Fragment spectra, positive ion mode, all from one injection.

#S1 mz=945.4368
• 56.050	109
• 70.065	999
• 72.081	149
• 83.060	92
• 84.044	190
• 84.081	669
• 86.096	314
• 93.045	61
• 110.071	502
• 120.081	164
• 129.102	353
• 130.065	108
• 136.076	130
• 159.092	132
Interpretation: By mass alone: 159.092 C10H11N2+, 136.076 C8H10NO+, 130.065 C9H8N+, 110.071 C5H8N3+, 93.045 C5H5N2+, 86.096 C5H12N+, 84.081 C5H10N+, 84.044 C4H6NO+, 83.060 C4H7N2+, 72.081 C4H10N+, 70.065 C4H8N+, 56.050 C3H6N+. tR 4.9 min.

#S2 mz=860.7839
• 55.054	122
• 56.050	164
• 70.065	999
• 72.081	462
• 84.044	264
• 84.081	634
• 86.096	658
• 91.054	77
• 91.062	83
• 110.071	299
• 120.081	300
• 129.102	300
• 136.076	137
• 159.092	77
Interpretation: By mass alone: 159.092 C10H11N2+, 136.076 C8H10NO+, 110.071 C5H8N3+, 91.054 C7H7+, 86.096 C5H12N+, 84.081 C5H10N+, 84.044 C4H6NO+, 72.081 C4H10N+, 70.065 C4H8N+, 56.050 C3H6N+, 55.054 C4H7+. tR 4.9 min.

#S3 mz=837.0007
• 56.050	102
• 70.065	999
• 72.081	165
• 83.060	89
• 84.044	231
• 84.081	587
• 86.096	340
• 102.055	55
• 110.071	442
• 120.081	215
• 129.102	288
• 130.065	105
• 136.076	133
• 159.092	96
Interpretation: By mass alone: 159.092 C10H11N2+, 136.076 C8H10NO+, 130.065 C9H8N+, 110.071 C5H8N3+, 102.055 C4H8NO2+, 86.096 C5H12N+, 84.081 C5H10N+, 84.044 C4H6NO+, 83.060 C4H7N2+, 72.081 C4H10N+, 70.065 C4H8N+, 56.050 C3H6N+. tR 4.9 min.

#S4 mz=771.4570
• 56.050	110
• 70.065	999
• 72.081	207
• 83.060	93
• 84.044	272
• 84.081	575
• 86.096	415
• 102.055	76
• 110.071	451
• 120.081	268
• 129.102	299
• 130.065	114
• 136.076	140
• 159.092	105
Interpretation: By mass alone: 159.092 C10H11N2+, 136.076 C8H10NO+, 130.065 C9H8N+, 110.071 C5H8N3+, 102.055 C4H8NO2+, 86.096 C5H12N+, 84.081 C5H10N+, 84.044 C4H6NO+, 83.060 C4H7N2+, 72.081 C4H10N+, 70.065 C4H8N+, 56.050 C3H6N+. tR 4.9 min.

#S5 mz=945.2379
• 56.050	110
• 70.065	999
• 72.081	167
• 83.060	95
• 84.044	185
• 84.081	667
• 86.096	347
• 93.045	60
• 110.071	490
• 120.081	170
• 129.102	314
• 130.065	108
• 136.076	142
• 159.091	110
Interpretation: By mass alone: 159.091 C10H11N2+, 136.076 C8H10NO+, 130.065 C9H8N+, 110.071 C5H8N3+, 93.045 C5H5N2+, 86.096 C5H12N+, 84.081 C5H10N+, 84.044 C4H6NO+, 83.060 C4H7N2+, 72.081 C4H10N+, 70.065 C4H8N+, 56.050 C3H6N+. tR 4.9 min.

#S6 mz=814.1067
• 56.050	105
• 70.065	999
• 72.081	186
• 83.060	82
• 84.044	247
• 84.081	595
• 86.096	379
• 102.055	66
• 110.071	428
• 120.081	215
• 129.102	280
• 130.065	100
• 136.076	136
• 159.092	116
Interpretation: By mass alone: 159.092 C10H11N2+, 136.076 C8H10NO+, 130.065 C9H8N+, 110.071 C5H8N3+, 102.055 C4H8NO2+, 86.096 C5H12N+, 84.081 C5H10N+, 84.044 C4H6NO+, 83.060 C4H7N2+, 72.081 C4H10N+, 70.065 C4H8N+, 56.050 C3H6N+. tR 4.9 min.

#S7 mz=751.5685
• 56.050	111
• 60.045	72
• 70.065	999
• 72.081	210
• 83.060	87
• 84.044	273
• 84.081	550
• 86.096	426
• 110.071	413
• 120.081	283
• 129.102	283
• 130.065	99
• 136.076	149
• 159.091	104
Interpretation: By mass alone: 159.091 C10H11N2+, 136.076 C8H10NO+, 130.065 C9H8N+, 110.071 C5H8N3+, 86.096 C5H12N+, 84.081 C5H10N+, 84.044 C4H6NO+, 83.060 C4H7N2+, 72.081 C4H10N+, 70.065 C4H8N+, 60.045 C2H6NO+, 56.050 C3H6N+. tR 4.9 min.

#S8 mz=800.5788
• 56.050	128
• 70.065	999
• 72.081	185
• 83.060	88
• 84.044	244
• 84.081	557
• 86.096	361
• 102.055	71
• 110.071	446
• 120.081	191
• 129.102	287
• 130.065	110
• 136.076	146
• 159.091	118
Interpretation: By mass alone: 159.091 C10H11N2+, 136.076 C8H10NO+, 130.065 C9H8N+, 110.071 C5H8N3+, 102.055 C4H8NO2+, 86.096 C5H12N+, 84.081 C5H10N+, 84.044 C4H6NO+, 83.060 C4H7N2+, 72.081 C4H10N+, 70.065 C4H8N+, 56.050 C3H6N+. tR 4.8 min.

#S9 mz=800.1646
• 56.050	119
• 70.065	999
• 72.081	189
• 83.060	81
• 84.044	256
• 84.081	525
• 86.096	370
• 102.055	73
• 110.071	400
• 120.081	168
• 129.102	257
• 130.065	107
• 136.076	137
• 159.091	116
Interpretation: By mass alone: 159.091 C10H11N2+, 136.076 C8H10NO+, 130.065 C9H8N+, 110.071 C5H8N3+, 102.055 C4H8NO2+, 86.096 C5H12N+, 84.081 C5H10N+, 84.044 C4H6NO+, 83.060 C4H7N2+, 72.081 C4H10N+, 70.065 C4H8N+, 56.050 C3H6N+. tR 4.8 min.

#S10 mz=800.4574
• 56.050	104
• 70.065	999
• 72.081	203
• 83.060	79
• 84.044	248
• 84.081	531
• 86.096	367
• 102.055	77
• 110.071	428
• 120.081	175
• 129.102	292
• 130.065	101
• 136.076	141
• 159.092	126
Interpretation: By mass alone: 159.092 C10H11N2+, 136.076 C8H10NO+, 130.065 C9H8N+, 110.071 C5H8N3+, 102.055 C4H8NO2+, 86.096 C5H12N+, 84.081 C5H10N+, 84.044 C4H6NO+, 83.060 C4H7N2+, 72.081 C4H10N+, 70.065 C4H8N+, 56.050 C3H6N+. tR 4.9 min.

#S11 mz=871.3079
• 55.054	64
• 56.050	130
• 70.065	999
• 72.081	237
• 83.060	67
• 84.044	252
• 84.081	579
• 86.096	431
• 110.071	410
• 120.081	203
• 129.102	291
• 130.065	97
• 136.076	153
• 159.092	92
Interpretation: By mass alone: 159.092 C10H11N2+, 136.076 C8H10NO+, 130.065 C9H8N+, 110.071 C5H8N3+, 86.096 C5H12N+, 84.081 C5H10N+, 84.044 C4H6NO+, 83.060 C4H7N2+, 72.081 C4H10N+, 70.065 C4H8N+, 56.050 C3H6N+, 55.054 C4H7+. tR 4.9 min.

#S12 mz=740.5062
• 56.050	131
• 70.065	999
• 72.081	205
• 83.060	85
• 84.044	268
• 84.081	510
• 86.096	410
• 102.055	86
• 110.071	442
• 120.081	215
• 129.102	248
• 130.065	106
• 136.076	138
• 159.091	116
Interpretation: By mass alone: 159.091 C10H11N2+, 136.076 C8H10NO+, 130.065 C9H8N+, 110.071 C5H8N3+, 102.055 C4H8NO2+, 86.096 C5H12N+, 84.081 C5H10N+, 84.044 C4H6NO+, 83.060 C4H7N2+, 72.081 C4H10N+, 70.065 C4H8N+, 56.050 C3H6N+. tR 4.8 min.

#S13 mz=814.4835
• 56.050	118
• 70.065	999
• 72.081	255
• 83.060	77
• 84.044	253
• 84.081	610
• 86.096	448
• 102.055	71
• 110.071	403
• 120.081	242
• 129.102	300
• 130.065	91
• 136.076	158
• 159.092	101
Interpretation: By mass alone: 159.092 C10H11N2+, 136.076 C8H10NO+, 130.065 C9H8N+, 110.071 C5H8N3+, 102.055 C4H8NO2+, 86.096 C5H12N+, 84.081 C5H10N+, 84.044 C4H6NO+, 83.060 C4H7N2+, 72.081 C4H10N+, 70.065 C4H8N+, 56.050 C3H6N+. tR 4.9 min.

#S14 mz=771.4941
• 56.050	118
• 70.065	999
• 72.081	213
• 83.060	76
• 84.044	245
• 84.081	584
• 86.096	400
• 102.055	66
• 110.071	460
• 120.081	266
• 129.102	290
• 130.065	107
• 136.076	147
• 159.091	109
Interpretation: By mass alone: 159.091 C10H11N2+, 136.076 C8H10NO+, 130.065 C9H8N+, 110.071 C5H8N3+, 102.055 C4H8NO2+, 86.096 C5H12N+, 84.081 C5H10N+, 84.044 C4H6NO+, 83.060 C4H7N2+, 72.081 C4H10N+, 70.065 C4H8N+, 56.050 C3H6N+. tR 4.9 min.

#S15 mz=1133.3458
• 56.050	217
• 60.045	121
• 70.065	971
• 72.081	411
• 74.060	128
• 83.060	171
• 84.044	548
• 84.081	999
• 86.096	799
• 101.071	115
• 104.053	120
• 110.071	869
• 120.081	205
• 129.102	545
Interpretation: By mass alone: 110.071 C5H8N3+, 101.071 C4H9N2O+, 86.096 C5H12N+, 84.081 C5H10N+, 84.044 C4H6NO+, 83.060 C4H7N2+, 74.060 C3H8NO+, 72.081 C4H10N+, 70.065 C4H8N+, 60.045 C2H6NO+, 56.050 C3H6N+. tR 4.8 min.

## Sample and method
Sample origin: Mus musculus
MS platform: Q Exactive
Genotype: wild type
Material: liver
Extract: 70% methanol
Study: BAAT knockout mouse metabolome
Accession: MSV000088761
